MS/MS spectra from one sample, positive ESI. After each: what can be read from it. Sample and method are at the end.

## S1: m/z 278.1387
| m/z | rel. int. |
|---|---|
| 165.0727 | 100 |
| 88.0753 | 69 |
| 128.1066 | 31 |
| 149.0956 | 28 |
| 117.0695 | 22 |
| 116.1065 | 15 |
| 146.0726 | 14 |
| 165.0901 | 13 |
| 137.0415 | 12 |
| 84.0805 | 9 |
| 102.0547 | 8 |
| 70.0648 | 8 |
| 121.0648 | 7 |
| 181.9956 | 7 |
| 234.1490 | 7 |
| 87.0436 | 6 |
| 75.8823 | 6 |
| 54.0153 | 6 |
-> Ion C15H20NO4+, likely [M+H]+ of C15H19NO4; structure open. Likely class: Carboxylic acids and derivatives. A better scan would help confirm this. Observed at 13.7 min. Collision energy 35.
Fragment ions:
  70.0648 C4H8N+
  84.0805 C5H10N+
  87.0436 C4H7O2+
  88.0753 C4H10NO+
  102.0547 C4H8NO2+
  116.1065 C6H14NO+
  117.0695 C9H9+
  121.0648 C8H9O+
  128.1066 C7H14NO+
  146.0726 C10H10O+•
  149.0956 C10H13O+
  165.0901 C10H13O2+
  234.1490 C14H20NO2+ loss of CO2

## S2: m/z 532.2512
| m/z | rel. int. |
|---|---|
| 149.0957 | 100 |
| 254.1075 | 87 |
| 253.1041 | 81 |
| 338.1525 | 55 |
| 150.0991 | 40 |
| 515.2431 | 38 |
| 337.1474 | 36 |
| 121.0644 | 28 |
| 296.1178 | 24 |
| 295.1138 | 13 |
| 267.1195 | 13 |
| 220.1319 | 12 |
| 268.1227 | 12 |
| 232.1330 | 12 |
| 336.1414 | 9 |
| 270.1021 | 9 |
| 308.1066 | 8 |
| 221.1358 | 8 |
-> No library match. No confident formula. Low-mass fragments fit 149.0957 C10H13O+, 121.0644 C8H9O+. Observed at 13.7 min. Collision energy 35.

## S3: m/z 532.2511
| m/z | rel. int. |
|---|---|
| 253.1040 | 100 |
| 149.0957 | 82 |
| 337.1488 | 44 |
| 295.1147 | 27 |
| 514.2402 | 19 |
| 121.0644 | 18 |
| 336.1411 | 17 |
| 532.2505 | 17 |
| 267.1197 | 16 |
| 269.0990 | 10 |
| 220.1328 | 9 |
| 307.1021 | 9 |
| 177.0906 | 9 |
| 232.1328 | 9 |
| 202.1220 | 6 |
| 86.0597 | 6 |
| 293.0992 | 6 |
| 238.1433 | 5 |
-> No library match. Formula candidates: C26H39NNaO9+ (100% of fragment height). If right, neutral C26H39NO9, [M+Na]+. Assuming C26H39NNaO9+: fragments: 514.2402 C26H37NNaO8+, 337.1488 C14H25O9+, 336.1411 C15H23NNaO6+, 307.1021 C12H19O9+, 295.1147 C13H20NaO6+, 293.0992 C13H18NaO6+, 269.0990 C11H18NaO6+, 267.1197 C12H20NaO5+, 253.1040 C11H18NaO5+, 238.1433 C13H20NO3+, 232.1328 C14H18NO2+, 220.1328 C13H18NO2+, 202.1220 C13H16NO+, 177.0906 C11H13O2+, 149.0957 C10H13O+, 121.0644 C8H9O+, 86.0597 C4H8NO+. Observed at 13.6 min. Collision energy 35.

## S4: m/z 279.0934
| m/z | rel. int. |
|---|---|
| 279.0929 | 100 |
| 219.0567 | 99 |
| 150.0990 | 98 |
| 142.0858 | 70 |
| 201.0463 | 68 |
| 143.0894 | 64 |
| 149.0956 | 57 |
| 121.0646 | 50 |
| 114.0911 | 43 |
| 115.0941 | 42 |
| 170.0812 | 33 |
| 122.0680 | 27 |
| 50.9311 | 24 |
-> The ion is C18H16OP+. Some main peaks are unassigned, so the spectrum may be mixed. Observed at 13.7 min. Collision energy 35.

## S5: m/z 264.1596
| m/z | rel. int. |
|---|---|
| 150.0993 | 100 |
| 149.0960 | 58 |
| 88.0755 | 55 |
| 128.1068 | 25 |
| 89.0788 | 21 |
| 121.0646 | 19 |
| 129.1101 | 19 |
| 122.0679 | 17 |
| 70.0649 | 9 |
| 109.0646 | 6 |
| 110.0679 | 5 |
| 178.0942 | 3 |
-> Ion C15H22NO3+, likely [M+H]+ of C15H21NO3; structure open. Observed at 13.7 min. Collision energy 35.
Chance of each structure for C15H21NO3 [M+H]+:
  1-(4-methoxyphenyl)-2-methyl-2-morpholin-4-ylpropan-1-one, COc1ccc(C(=O)C(C)(C)N2CCOCC2)cc1: 0.27
  1-(3-methoxyphenyl)-2-methyl-2-morpholin-4-ylpropan-1-one, COc1cccc(C(=O)C(C)(C)N2CCOCC2)c1: 0.05
  2-(4-methoxyphenyl)-2-methyl-1-morpholin-4-ylpropan-1-one, COc1ccc(C(C)(C)C(=O)N2CCOCC2)cc1: 0.04
  other: 0.64
Fragment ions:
  70.0649 C4H8N+
  88.0755 C4H10NO+
  109.0646 C7H9O+
  121.0646 C8H9O+
  128.1068 C7H14NO+
  149.0960 C10H13O+

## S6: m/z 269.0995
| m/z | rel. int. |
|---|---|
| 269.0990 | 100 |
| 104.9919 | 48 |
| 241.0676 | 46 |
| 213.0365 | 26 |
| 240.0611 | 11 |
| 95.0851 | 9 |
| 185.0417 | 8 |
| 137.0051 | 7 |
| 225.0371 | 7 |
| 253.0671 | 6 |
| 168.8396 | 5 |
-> The ion is C17H17OS+. Likely class: Benzothiophenes. Observed at 13.6 min. Collision energy 35.
Fragment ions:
  95.0851 C7H11+
  137.0051 C7H5OS+
  185.0417 C12H9S+ loss of C5H8O
  213.0365 C13H9OS+ loss of C4H8
  241.0676 C15H13OS+ loss of C2H4
  253.0671 C16H13OS+ loss of CH4
  269.0990 C17H17OS+ (precursor)

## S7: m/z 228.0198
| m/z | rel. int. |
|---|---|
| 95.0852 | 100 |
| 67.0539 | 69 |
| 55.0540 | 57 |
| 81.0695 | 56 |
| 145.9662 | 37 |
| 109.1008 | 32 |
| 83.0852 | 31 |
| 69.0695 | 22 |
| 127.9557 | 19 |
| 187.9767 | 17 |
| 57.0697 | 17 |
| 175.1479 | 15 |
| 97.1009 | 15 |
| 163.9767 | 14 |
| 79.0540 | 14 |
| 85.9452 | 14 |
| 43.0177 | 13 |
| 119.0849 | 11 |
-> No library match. No confident formula. The spectrum may be mixed. Observed at 13.7 min. Collision energy 35.

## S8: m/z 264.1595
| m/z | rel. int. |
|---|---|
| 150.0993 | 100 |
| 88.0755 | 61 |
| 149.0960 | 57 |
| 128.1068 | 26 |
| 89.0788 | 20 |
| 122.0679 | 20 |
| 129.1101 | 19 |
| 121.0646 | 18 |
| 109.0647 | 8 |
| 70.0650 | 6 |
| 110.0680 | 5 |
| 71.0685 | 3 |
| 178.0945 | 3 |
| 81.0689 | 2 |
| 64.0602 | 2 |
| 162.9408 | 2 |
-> Ion C15H22NO3+, likely [M+H]+ of C15H21NO3; structure open. Observed at 13.6 min. Collision energy 35.
Chance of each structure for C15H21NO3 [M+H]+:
  1-(4-methoxyphenyl)-2-methyl-2-morpholin-4-ylpropan-1-one, COc1ccc(C(=O)C(C)(C)N2CCOCC2)cc1: 0.27
  1-(3-methoxyphenyl)-2-methyl-2-morpholin-4-ylpropan-1-one, COc1cccc(C(=O)C(C)(C)N2CCOCC2)c1: 0.05
  2-(4-methoxyphenyl)-2-methyl-1-morpholin-4-ylpropan-1-one, COc1ccc(C(C)(C)C(=O)N2CCOCC2)cc1: 0.04
  other: 0.64
Fragment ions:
  70.0650 C4H8N+
  88.0755 C4H10NO+
  109.0647 C7H9O+
  121.0646 C8H9O+
  128.1068 C7H14NO+
  149.0960 C10H13O+

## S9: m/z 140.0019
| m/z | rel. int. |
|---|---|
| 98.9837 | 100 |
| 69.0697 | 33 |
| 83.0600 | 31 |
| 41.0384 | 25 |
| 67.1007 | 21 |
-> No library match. No confident formula. Observed at 13.6 min. Collision energy 35.

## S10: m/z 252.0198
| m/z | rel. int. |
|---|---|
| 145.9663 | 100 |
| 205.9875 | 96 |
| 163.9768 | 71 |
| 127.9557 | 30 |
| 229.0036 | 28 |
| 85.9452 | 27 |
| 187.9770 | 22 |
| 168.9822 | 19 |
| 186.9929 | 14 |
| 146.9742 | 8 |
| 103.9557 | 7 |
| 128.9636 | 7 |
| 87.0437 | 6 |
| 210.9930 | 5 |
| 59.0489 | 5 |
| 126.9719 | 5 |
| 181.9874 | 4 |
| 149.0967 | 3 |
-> Likely inorganic or metal-containing ion. Observed at 13.6 min. Collision energy 35.

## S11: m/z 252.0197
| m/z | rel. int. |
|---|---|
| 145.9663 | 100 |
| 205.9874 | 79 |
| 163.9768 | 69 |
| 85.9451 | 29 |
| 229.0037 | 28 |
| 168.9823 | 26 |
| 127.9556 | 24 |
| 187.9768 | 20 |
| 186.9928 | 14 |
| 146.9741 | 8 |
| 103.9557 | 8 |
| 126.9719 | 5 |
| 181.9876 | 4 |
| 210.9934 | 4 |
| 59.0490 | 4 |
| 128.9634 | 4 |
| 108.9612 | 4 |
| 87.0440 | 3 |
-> Likely inorganic or metal-containing ion. Observed at 13.7 min. Collision energy 35.

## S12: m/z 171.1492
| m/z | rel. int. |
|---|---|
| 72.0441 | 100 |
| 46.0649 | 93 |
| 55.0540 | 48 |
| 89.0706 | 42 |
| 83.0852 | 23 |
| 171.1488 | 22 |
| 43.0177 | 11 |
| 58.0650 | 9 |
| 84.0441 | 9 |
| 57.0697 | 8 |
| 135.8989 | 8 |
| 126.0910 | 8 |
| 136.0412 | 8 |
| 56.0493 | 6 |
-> Tentatively 3-Cyclohexyl-1,1-dimethylurea, CN(C)C(=O)NC1CCCCC1 (C9H18N2O, [M+H]+). Likely class: Organic carbonic acids and derivatives. Observed at 13.6 min. Collision energy 35.
Chance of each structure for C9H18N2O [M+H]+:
  3-Cyclohexyl-1,1-dimethylurea, CN(C)C(=O)NC1CCCCC1: 0.69
  other: 0.31
Fragment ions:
  43.0177 C2H3O+
  46.0649 C2H8N+
  55.0540 C4H7+
  56.0493 C3H6N+
  57.0697 C4H9+
  58.0650 C3H8N+
  72.0441 C3H6NO+ loss of C6H13N
  83.0852 C6H11+ loss of C3H8N2O
  84.0441 C4H6NO+ loss of C5H13N
  89.0706 C3H9N2O+ loss of C6H10
  126.0910 C7H12NO+ loss of C2H7N
  171.1488 C9H19N2O+ (precursor)

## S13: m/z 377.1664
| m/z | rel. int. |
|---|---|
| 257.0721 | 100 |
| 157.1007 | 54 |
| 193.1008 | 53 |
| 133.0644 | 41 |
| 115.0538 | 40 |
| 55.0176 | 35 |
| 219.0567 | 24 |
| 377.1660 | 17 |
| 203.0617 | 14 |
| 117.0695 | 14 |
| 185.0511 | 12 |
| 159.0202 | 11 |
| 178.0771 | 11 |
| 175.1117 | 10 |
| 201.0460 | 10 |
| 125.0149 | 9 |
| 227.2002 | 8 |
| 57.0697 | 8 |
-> Best ion formula, uncertain: C24H26O2P+. Observed at 13.7 min. Collision energy 35.

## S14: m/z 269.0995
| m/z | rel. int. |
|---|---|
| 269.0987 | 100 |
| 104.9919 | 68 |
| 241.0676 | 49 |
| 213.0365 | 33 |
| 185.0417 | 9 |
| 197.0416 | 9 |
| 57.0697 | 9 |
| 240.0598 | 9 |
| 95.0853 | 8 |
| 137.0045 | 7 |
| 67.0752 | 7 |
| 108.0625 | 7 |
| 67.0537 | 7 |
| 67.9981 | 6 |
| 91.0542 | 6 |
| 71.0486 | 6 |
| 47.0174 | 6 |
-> The ion is C17H17OS+. Likely class: Benzothiophenes. Observed at 13.6 min. Collision energy 35.
Fragment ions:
  57.0697 C4H9+
  67.0537 C5H7+
  71.0486 C4H7O+
  91.0542 C7H7+
  95.0853 C7H11+
  137.0045 C7H5OS+
  185.0417 C12H9S+ loss of C5H8O
  197.0416 C13H9S+ loss of C4H8O
  213.0365 C13H9OS+ loss of C4H8
  240.0598 C15H12OS+•
  241.0676 C15H13OS+ loss of C2H4
  269.0987 C17H17OS+ (precursor)

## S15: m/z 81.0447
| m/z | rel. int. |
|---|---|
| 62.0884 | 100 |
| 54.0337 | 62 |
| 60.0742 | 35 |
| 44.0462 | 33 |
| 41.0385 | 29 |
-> Ion C4H5N2+, likely [M+H]+ of C4H4N2; structure open. Some main peaks are unassigned, so the spectrum may be mixed. Observed at 13.7 min. Collision energy 35.

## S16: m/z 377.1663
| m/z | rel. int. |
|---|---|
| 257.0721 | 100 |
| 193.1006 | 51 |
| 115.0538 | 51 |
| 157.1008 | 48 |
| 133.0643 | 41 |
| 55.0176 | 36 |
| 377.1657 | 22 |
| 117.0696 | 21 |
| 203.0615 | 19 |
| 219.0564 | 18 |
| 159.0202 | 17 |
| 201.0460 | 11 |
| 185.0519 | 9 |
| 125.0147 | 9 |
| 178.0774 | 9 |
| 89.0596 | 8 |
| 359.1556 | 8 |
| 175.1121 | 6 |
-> Best ion formula, uncertain: C24H26O2P+. Observed at 13.6 min. Collision energy 35.

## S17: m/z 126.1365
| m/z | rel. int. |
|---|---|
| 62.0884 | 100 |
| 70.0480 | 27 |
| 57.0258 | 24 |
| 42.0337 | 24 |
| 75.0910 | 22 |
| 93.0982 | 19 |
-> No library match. No confident formula. Observed at 13.7 min. Collision energy 35.

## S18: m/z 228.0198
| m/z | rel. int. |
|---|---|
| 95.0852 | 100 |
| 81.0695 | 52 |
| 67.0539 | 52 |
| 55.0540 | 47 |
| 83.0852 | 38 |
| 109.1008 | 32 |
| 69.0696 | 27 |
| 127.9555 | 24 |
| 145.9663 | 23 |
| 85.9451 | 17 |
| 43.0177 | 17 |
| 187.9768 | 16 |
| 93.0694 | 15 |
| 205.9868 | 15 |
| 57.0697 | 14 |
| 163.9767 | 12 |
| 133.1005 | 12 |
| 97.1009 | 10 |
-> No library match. No confident formula. The spectrum may be mixed. Observed at 13.6 min. Collision energy 35.

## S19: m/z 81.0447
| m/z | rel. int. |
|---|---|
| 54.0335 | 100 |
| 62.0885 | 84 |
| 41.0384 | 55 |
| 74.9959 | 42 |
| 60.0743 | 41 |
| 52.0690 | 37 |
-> The ion is C4H5N2+. A better scan would help confirm this. Observed at 13.6 min. Collision energy 35.

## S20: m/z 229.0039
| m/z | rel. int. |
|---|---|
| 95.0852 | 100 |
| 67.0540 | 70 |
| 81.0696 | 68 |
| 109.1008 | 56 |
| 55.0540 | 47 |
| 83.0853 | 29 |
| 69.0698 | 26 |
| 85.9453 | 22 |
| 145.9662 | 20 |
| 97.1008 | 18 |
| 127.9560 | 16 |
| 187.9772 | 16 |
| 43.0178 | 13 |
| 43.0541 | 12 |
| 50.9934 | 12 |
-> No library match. No confident formula. Observed at 13.6 min. Collision energy 35.

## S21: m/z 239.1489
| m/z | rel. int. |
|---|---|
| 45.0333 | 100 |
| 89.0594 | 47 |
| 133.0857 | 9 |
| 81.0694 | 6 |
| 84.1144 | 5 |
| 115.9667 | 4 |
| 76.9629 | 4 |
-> [M+H]+ of C10H22O6; probably pentaethylene glycol, OCCOCCOCCOCCOCCO or a near isomer. Likely class: Organooxygen compounds. Observed at 13.6 min. Collision energy 35.
Chance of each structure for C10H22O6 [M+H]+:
  pentaethylene glycol, OCCOCCOCCOCCOCCO: 0.49
  other: 0.51
Fragment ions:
  45.0333 C2H5O+
  81.0694 C6H9+
  89.0594 C4H9O2+
  133.0857 C6H13O3+

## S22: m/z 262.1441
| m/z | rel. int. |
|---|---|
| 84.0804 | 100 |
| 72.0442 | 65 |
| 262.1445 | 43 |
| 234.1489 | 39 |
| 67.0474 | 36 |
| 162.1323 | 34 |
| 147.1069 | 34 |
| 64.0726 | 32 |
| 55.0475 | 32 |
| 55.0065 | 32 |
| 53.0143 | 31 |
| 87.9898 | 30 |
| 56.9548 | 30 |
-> Best ion formula, uncertain: C15H20NO3+. A better scan would help confirm this. Observed at 13.6 min. Collision energy 35.

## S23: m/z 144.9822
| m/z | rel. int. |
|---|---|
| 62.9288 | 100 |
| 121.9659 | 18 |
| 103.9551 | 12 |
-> Likely inorganic or metal-containing ion. Observed at 13.6 min. Collision energy 35.

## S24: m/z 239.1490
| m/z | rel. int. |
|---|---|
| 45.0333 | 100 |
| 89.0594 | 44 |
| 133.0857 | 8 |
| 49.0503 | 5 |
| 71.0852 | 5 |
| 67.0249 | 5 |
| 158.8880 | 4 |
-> [M+H]+ of C10H22O6; probably pentaethylene glycol, OCCOCCOCCOCCOCCO or a near isomer. Likely class: Organooxygen compounds. Observed at 13.7 min. Collision energy 35.
Chance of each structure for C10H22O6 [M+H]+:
  pentaethylene glycol, OCCOCCOCCOCCOCCO: 0.49
  other: 0.51
Fragment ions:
  45.0333 C2H5O+
  71.0852 C5H11+
  89.0594 C4H9O2+
  133.0857 C6H13O3+

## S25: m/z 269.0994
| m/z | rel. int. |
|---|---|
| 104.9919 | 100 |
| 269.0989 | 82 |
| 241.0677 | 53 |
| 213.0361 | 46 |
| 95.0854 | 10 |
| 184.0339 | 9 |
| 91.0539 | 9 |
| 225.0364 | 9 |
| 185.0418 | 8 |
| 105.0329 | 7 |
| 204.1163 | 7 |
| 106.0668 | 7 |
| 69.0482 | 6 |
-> The ion is C17H17OS+. Likely class: Benzothiophenes. Observed at 13.7 min. Collision energy 35.
Fragment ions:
  91.0539 C7H7+
  95.0854 C7H11+
  105.0329 C7H5O+
  185.0418 C12H9S+ loss of C5H8O
  213.0361 C13H9OS+ loss of C4H8
  225.0364 C14H9OS+ loss of C3H8
  241.0677 C15H13OS+ loss of C2H4
  269.0989 C17H17OS+ (precursor)

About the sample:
Source: Homo sapiens
Mass spectrometer: Thermo Orbitrap Fusion Lumos Tribrid
Study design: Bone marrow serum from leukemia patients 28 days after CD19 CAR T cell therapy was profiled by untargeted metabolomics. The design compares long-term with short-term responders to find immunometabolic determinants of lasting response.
This injection: material: bone marrow serum; clinical group: leukemia, short-term responder to CD19 CAR T therapy; method: HILIC positive; treatment: CD19 CAR T cell therapy; time: day 28 after CAR T infusion
Data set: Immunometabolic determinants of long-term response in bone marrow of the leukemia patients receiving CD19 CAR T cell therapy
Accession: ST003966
